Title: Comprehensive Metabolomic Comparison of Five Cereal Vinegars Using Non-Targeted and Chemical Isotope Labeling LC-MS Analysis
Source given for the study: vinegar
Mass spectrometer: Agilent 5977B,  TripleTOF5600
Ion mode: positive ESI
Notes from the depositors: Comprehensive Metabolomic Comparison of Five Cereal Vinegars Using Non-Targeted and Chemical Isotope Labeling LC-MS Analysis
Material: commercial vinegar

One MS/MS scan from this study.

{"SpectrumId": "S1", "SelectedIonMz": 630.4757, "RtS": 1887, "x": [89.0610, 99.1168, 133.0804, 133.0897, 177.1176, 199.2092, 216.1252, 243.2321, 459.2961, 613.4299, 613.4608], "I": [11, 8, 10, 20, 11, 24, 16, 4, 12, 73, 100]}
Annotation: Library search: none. No confident formula. By mass alone: 99.1168 C7H15+, 89.0610 C4H9O2+.
